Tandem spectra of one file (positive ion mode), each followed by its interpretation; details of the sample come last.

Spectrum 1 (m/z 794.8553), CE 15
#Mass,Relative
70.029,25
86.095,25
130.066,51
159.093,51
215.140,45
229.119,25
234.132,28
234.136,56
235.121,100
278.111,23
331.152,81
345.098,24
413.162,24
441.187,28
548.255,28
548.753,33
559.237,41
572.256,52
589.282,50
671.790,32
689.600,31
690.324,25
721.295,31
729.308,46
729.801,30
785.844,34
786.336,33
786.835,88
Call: Not annotated. The spectrum may be mixed. RT = 193 s

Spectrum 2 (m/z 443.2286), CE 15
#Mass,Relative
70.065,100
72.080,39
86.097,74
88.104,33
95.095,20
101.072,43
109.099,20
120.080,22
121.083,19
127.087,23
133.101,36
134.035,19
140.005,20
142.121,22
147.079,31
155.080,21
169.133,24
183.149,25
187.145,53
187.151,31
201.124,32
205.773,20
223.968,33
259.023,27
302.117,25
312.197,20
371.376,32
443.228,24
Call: Tentative formulas, best first: C23H31N4O5+, score 0.09. RT = 166 s

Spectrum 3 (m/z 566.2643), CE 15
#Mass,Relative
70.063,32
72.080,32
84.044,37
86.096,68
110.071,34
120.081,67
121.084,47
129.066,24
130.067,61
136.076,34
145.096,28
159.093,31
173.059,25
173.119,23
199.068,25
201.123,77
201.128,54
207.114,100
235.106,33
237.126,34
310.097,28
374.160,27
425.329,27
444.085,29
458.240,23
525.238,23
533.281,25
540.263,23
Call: Not annotated. The spectrum may be mixed. RT = 174 s

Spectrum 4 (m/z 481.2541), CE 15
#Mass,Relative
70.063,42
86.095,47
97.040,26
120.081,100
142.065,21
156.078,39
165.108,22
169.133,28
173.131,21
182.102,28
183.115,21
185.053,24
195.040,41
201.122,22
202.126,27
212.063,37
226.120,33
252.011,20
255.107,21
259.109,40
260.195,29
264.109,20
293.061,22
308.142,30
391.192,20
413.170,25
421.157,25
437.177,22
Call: No confident match or formula. RT = 182 s

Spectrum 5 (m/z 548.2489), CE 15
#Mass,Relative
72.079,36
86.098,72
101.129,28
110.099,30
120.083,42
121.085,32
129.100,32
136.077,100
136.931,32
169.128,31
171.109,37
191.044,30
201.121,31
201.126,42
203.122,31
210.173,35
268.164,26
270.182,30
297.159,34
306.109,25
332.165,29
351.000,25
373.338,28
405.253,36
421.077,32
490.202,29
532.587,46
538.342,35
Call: Unknown. The spectrum may be mixed. RT = 187 s

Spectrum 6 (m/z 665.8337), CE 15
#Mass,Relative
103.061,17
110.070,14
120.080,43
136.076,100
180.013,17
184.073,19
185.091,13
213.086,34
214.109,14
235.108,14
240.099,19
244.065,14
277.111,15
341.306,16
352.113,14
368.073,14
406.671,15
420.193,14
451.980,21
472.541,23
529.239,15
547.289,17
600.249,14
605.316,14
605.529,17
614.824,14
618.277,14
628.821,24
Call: No confident match or formula. The spectrum may be mixed. RT = 168 s

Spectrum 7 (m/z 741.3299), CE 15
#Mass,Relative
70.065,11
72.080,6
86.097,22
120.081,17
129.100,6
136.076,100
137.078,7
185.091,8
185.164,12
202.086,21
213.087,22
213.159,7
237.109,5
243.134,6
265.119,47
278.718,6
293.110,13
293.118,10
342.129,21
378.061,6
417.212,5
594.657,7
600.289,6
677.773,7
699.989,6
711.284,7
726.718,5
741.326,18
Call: No confident match or formula. The spectrum may be mixed. RT = 172 s

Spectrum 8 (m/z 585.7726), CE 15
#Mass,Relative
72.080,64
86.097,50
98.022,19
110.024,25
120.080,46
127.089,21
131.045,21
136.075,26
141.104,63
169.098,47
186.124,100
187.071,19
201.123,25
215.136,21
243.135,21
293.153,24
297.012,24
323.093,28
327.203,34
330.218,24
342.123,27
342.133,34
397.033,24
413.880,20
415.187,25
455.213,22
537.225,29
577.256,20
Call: Unknown. The spectrum may be mixed. RT = 186 s

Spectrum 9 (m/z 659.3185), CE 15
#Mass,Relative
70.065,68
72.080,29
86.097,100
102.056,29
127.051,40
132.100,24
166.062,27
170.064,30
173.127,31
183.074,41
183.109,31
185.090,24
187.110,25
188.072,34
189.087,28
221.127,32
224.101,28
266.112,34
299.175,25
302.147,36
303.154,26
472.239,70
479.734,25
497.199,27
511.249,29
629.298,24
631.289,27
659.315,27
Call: Unassigned. The spectrum may be mixed. RT = 169 s

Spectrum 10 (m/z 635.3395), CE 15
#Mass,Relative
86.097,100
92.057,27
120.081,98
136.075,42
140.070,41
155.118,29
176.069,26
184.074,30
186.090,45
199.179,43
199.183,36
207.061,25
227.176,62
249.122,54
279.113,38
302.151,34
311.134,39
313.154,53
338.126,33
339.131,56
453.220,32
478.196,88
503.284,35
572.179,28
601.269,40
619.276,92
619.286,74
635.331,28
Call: Unassigned. RT = 178 s

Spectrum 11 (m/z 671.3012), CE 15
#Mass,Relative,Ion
72.080,18,C4H10N+
86.097,100,C5H12N+
110.097,19,C7H12N+
120.081,41,C8H10N+
127.032,19,
129.102,18,C6H13N2O+
136.074,54,
155.117,31,
159.090,18,
187.070,25,
200.137,19,C7H19N3NaO2+
201.125,26,C12H18NaO+
212.066,24,
215.140,28,
229.119,29,
241.067,19,
241.081,25,
245.076,26,
252.097,20,
279.120,21,
295.243,22,
344.198,33,
360.156,28,
505.305,53,
597.235,17,
611.806,27,
636.731,21,
671.305,39,C30H44N6NaO10+ precursor
Call: Likely formula C30H44N6O10 ([M+Na]+, ion C30H44N6NaO10+). Likely class: Polypeptides. Another ion of the same compound would help confirm this. The spectrum may be mixed. RT = 191 s

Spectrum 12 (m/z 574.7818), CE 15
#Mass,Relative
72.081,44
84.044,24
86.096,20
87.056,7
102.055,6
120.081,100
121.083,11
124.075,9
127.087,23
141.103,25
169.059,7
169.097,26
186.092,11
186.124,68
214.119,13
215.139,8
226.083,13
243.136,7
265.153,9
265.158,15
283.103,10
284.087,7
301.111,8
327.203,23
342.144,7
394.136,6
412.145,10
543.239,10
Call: No confident match or formula. RT = 184 s

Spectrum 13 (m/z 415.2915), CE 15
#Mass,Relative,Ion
70.066,15,C4H8N+
72.080,46,C4H10N+
86.097,100,C5H12N+
96.080,21,C6H10N+
110.072,15,C5H8N3+
120.081,14,C8H10N+
127.053,17,C10H7+
130.068,20,
146.059,21,C9H8NO+
147.073,13,
148.074,14,
157.059,17,
157.134,58,C8H17N2O+
167.087,14,
185.165,19,C10H21N2O+
231.171,22,C11H23N2O3+
246.069,14,
257.021,14,
257.127,26,
298.132,30,
306.128,22,
319.137,24,
322.099,22,
353.079,16,
378.356,15,
387.100,13,
393.151,15,
396.666,19,
Call: Ion formula probably C20H39N4O5+. The call may need more than this one scan. RT = 194 s

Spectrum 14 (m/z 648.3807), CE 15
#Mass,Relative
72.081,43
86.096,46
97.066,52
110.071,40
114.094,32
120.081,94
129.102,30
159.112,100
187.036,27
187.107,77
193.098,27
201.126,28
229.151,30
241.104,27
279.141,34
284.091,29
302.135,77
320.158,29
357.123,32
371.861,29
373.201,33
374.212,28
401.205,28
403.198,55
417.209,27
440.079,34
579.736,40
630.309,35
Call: No annotation. The spectrum may be mixed. RT = 169 s

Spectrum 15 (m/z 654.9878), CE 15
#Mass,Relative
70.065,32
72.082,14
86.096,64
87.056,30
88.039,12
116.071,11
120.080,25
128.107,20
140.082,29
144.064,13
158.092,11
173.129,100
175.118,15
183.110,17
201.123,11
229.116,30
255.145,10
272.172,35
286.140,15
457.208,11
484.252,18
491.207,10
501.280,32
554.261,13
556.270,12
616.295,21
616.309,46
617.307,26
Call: No annotation. The spectrum may be mixed. RT = 181 s

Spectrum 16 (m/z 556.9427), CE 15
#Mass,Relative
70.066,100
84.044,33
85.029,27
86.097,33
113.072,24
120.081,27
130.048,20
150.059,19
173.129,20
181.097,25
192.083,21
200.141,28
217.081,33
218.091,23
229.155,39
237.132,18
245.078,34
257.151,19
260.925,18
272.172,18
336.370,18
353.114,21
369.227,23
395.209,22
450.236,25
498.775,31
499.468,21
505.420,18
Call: No confident match or formula. The spectrum may be mixed. RT = 198 s

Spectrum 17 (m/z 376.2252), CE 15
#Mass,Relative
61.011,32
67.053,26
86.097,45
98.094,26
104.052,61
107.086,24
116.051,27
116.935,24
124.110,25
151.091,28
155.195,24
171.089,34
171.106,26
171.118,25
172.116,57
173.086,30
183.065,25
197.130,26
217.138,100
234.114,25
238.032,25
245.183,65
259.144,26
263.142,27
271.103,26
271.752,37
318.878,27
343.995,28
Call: Not annotated. RT = 199 s

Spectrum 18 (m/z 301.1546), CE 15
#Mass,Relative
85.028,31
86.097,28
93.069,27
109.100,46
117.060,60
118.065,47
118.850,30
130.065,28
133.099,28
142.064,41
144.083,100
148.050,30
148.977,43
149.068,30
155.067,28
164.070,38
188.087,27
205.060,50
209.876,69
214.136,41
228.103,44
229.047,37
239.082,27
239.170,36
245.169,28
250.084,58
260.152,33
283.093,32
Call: Unknown. RT = 173 s

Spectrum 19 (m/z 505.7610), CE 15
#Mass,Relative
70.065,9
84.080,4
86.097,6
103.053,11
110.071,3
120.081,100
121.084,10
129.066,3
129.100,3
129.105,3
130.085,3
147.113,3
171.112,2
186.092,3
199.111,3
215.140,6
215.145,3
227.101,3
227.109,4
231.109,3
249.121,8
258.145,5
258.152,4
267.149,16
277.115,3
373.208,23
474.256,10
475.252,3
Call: Not annotated. The spectrum may be mixed. RT = 170 s

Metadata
MS platform: Waters SYNAPT G2-S
